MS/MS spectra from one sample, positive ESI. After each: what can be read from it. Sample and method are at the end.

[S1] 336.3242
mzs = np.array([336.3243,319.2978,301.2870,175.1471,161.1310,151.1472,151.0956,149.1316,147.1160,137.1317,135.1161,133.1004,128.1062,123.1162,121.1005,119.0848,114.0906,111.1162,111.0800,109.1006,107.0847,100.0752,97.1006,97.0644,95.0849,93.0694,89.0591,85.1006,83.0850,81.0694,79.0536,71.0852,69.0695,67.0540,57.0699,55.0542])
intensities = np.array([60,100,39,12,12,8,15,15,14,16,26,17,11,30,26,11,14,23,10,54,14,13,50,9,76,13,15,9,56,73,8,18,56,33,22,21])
assignment = ["C22H42NO+ (precursor)","C22H39O+","C22H37+","C13H19+","C12H17+","C11H19+","","C11H17+","C11H15+","C10H17+","C10H15+","C10H13+","C7H14NO+","C9H15+","C9H13+","C9H11+","C6H12NO+","C8H15+","C7H11O+","C8H13+","C8H11+","C5H10NO+","C7H13+","C6H9O+","C7H11+","C7H9+","","C6H13+","C6H11+","C6H9+","C6H7+","C5H11+","C5H9+","C5H7+","C4H9+","C4H7+"]
Which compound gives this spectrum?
Tentatively the lipid FA 22:2 amide (C22H41NO, [M+H]+). Confidence 0.61. Eluted at 11.9 min.

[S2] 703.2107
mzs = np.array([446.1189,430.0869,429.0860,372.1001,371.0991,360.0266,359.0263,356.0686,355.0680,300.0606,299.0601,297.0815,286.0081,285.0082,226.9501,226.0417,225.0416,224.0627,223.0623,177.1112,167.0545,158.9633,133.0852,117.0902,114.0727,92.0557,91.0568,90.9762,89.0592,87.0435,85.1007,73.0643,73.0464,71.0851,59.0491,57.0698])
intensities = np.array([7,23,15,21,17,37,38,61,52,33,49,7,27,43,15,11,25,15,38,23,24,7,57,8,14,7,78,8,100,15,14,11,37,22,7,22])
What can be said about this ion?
Reads as siloxane background ion. A better scan would help confirm this. Confidence 0.93. Eluted at 12.0 min.

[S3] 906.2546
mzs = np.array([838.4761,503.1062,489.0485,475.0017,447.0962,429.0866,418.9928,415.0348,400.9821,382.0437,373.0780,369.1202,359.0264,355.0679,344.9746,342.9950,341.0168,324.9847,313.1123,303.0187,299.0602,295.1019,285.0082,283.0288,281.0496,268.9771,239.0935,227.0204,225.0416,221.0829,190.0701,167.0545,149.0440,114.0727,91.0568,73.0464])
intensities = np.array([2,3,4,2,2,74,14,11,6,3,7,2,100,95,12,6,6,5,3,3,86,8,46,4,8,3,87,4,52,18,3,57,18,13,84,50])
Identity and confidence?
Reads as siloxane background ion. Confidence 0.95. Eluted at 11.9 min.

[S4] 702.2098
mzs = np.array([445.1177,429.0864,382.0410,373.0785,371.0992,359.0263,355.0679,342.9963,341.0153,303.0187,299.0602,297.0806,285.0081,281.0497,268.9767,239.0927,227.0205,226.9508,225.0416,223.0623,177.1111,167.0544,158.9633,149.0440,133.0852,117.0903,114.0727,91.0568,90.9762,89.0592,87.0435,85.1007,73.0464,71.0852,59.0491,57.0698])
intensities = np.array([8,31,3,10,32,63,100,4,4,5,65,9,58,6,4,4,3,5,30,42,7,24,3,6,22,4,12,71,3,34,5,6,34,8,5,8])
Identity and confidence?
Reads as siloxane background ion. Confidence 0.95. Eluted at 12.0 min.

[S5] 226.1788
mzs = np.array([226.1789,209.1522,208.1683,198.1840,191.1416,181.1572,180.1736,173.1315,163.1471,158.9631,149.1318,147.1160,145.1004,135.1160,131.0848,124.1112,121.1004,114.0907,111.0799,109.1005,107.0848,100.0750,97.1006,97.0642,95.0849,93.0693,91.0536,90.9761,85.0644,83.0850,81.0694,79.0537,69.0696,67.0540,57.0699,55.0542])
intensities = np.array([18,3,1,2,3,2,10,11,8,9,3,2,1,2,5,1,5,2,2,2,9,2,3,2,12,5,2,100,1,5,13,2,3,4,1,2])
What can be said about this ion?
Ion formula probably C13H24NO2+. Much of the strong signal is not assigned to this ion. Eluted at 11.9 min.

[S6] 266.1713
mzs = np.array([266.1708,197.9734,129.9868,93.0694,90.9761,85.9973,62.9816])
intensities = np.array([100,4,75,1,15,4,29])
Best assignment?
The ion is C13H25NNaO3+. This ion alone may not settle the call. Much of the strong signal is not assigned to this ion. Eluted at 12.0 min.

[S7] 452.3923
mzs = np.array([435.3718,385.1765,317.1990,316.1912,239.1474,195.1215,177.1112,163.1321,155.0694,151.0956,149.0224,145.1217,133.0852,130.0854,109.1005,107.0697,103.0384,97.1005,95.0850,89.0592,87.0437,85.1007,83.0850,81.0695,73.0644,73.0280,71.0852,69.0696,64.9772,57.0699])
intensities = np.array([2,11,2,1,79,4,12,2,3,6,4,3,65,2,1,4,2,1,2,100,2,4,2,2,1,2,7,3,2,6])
assignment = ["","","","","C10H23O6+","C8H19O5+","","","","C6H15O4+","","","","","","","","","","","","C6H13+","","","","","C5H11+","","","C4H9+"]
Annotation?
Likely CCCCCCCCCCCCCCOCCOCCOCCOCCOCCO or a close isomer (C24H50O6, [M+NH4]+). Confidence 0.74. Eluted at 12.0 min.
Possible structures for C24H50O6 [M+NH4]+ (probability): CCCCCCCCCCCCCCOCCOCCOCCOCCOCCO, p=0.74; not listed, p=0.26

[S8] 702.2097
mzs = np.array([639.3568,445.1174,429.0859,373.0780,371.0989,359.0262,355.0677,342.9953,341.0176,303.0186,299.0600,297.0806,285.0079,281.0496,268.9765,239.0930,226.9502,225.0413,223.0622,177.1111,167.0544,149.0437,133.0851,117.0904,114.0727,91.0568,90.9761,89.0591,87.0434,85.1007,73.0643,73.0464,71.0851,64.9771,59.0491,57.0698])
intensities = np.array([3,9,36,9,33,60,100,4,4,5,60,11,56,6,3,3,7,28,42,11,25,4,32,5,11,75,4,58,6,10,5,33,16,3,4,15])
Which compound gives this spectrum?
Reads as siloxane background ion. Confidence 0.95. Eluted at 11.9 min.

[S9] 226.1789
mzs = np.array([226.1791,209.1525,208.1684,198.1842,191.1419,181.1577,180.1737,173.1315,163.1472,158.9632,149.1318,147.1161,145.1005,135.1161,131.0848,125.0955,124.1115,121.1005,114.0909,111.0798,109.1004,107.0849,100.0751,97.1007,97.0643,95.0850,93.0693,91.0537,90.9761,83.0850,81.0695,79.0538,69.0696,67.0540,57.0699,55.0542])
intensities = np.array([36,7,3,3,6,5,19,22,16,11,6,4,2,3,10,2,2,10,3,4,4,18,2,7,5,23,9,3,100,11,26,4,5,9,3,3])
assignment = ["C13H24NO2+ (precursor)","C13H21O2+","","","C13H19O+","C12H21O+","C12H22N+","C13H17+","C12H19+","","C11H17+","","","","C10H11+","","","C9H13+","","C7H11O+","C8H13+","C8H11+","","C7H13+","C6H9O+","C7H11+","C7H9+","","","C6H11+","C6H9+","C6H7+","C5H9+","C5H7+","",""]
Best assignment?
Ion formula probably C13H24NO2+. Confidence 0.88. Eluted at 12.0 min.

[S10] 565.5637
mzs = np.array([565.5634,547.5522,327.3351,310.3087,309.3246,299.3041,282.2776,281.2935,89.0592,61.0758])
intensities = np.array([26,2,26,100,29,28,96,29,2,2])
assignment = ["C36H73N2O2+ (precursor)","","C20H43N2O+","C20H40NO+","C20H41N2+","C18H39N2O+","C18H36NO+","C18H37N2+","",""]
What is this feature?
Likely N-[2-(hexadecanoylamino)ethyl]octadecanamide, CCCCCCCCCCCCCCCCCC(=O)NCCNC(=O)CCCCCCCCCCCCCCC or a close isomer (C36H72N2O2, [M+H]+). Likely class: Fatty Acyls. Confidence 0.73. Eluted at 11.9 min.
Possible structures for C36H72N2O2 [M+H]+ (probability): N-[2-(hexadecanoylamino)ethyl]octadecanamide, CCCCCCCCCCCCCCCCCC(=O)NCCNC(=O)CCCCCCCCCCCCCCC, p=0.73; not listed, p=0.27

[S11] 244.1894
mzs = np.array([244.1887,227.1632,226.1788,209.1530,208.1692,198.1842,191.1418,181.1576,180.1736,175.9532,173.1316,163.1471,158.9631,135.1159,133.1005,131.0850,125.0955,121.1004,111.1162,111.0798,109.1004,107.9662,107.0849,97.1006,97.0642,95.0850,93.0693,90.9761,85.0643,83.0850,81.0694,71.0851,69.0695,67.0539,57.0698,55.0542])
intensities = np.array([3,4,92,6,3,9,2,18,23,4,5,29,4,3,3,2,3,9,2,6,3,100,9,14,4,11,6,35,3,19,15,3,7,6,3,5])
assignment = ["C13H26NO3+ (precursor)","C13H23O3+","C13H24NO2+","C13H21O2+","","C12H24NO+","","C12H21O+","C12H22N+","","C13H17+","C12H19+","","","","","","C9H13+","","C7H11O+","","","C8H11+","C7H13+","C6H9O+","C7H11+","C7H9+","","","C6H11+","C6H9+","","C5H9+","C5H7+","","C4H7+"]
Which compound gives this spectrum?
Ion C13H26NO3+, likely [M+H]+ of C13H25NO3; structure open. Confidence 0.96. Eluted at 11.9 min.
Possible structures for C13H25NO3 [M+H]+ (probability): 13-amino-13-oxotridecanoic acid, NC(=O)CCCCCCCCCCCC(=O)O (in silico), p=0.12; not listed, p=0.88

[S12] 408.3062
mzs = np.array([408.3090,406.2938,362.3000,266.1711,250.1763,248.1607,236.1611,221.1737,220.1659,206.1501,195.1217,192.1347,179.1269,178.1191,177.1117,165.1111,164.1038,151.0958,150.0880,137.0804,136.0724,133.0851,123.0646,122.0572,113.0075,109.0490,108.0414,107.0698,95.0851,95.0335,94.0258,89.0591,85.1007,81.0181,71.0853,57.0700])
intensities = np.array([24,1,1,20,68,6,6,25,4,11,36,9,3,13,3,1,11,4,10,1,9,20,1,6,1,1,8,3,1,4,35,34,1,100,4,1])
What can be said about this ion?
Fragments with one fitting formula: 133.0851 C6H13O3+, 89.0591 C4H9O2+. Eluted at 11.9 min.

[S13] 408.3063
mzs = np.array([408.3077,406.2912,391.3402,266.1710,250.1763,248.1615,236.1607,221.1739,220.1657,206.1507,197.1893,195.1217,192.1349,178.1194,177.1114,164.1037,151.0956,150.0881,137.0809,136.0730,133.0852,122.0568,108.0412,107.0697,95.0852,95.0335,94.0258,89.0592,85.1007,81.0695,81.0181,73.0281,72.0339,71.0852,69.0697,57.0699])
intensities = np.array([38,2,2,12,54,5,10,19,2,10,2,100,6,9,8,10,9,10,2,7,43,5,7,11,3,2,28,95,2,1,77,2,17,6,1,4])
assignment = ["C22H43NNaO4+ (precursor)","","","C13H25NNaO3+","C13H25NNaO2+","C13H23NNaO2+","C12H23NNaO2+","C11H25O4+","","C11H21NNaO+","","","C10H19NNaO+","C9H17NNaO+","","C8H15NNaO+","C6H15O4+","C7H13NNaO+","","C6H11NNaO+","","C5H9NNaO+","C4H7NNaO+","C4H11O3+","","","C3H5NNaO+","","","","CH5O4+","","","C5H11+","","C4H9+"]
Annotation?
Ion formula probably C22H43NNaO4+. Confidence 0.67. Eluted at 12.0 min.

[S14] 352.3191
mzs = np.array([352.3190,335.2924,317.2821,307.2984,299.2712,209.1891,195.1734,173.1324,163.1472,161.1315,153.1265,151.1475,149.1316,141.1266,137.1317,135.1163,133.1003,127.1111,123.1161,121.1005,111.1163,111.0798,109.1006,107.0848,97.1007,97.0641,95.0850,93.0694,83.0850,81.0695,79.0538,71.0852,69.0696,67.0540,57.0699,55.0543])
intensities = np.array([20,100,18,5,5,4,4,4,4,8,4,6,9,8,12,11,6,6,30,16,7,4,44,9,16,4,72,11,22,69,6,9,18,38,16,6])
assignment = ["C22H42NO2+ (precursor)","C22H39O2+","C22H37O+","C21H39O+","C22H35+","","C13H23O+","C13H17+","C12H19+","C12H17+","","C11H19+","C11H17+","C9H17O+","C10H17+","C10H15+","C10H13+","C8H15O+","C9H15+","C9H13+","C8H15+","","C8H13+","C8H11+","C7H13+","","C7H11+","C7H9+","C6H11+","C6H9+","C6H7+","C5H11+","C5H9+","C5H7+","C4H9+","C4H7+"]
What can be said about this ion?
Tentatively the lipid FA 22:3 (C22H38O2, [M+NH4]+). Confidence 0.51. Eluted at 12.0 min.

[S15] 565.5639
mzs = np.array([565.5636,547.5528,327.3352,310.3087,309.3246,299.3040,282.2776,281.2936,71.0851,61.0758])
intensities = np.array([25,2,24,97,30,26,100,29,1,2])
assignment = ["C36H73N2O2+ (precursor)","","C20H43N2O+","C20H40NO+","C20H41N2+","C18H39N2O+","C18H36NO+","C18H37N2+","",""]
Annotation?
Likely N-[2-(hexadecanoylamino)ethyl]octadecanamide, CCCCCCCCCCCCCCCCCC(=O)NCCNC(=O)CCCCCCCCCCCCCCC or a close isomer (C36H72N2O2, [M+H]+). Likely class: Fatty Acyls. Confidence 0.73. Eluted at 12.0 min.
Possible structures for C36H72N2O2 [M+H]+ (probability): N-[2-(hexadecanoylamino)ethyl]octadecanamide, CCCCCCCCCCCCCCCCCC(=O)NCCNC(=O)CCCCCCCCCCCCCCC, p=0.73; not listed, p=0.27

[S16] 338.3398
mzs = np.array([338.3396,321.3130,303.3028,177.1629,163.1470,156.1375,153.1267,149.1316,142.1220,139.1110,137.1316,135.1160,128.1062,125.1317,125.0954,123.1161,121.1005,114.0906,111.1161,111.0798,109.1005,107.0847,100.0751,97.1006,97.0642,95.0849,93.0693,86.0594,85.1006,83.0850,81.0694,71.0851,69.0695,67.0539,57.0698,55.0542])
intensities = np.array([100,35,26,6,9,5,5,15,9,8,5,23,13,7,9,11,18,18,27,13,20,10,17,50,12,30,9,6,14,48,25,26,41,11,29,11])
assignment = ["C22H44NO+ (precursor)","C22H41O+","C22H39+","C13H21+","C12H19+","C9H18NO+","C10H17O+","C11H17+","C8H16NO+","C9H15O+","C10H17+","C10H15+","C7H14NO+","C9H17+","C8H13O+","C9H15+","C9H13+","C6H12NO+","C8H15+","C7H11O+","C8H13+","C8H11+","C5H10NO+","C7H13+","C6H9O+","C7H11+","C7H9+","C4H8NO+","C6H13+","C6H11+","C6H9+","C5H11+","C5H9+","C5H7+","C4H9+","C4H7+"]
Which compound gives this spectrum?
Ion C22H44NO+, likely [M+H]+ of C22H43NO; structure open. Likely class: Fatty Acyls. Confidence 0.96. Eluted at 11.9 min.

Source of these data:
Listed for the study as a whole: environmental samples, Synechococcus
Mass spectrometer: Q Exactive Plus
Preparation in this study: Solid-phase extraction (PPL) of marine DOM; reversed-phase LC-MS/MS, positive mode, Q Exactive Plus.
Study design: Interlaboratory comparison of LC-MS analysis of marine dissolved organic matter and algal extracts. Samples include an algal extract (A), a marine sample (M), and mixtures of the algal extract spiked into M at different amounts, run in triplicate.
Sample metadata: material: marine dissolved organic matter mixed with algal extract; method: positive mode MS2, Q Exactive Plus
Dataset: DOM Inter-Laboratory-LCMS-2021-Lab030
Keywords: DOM, Interlab study
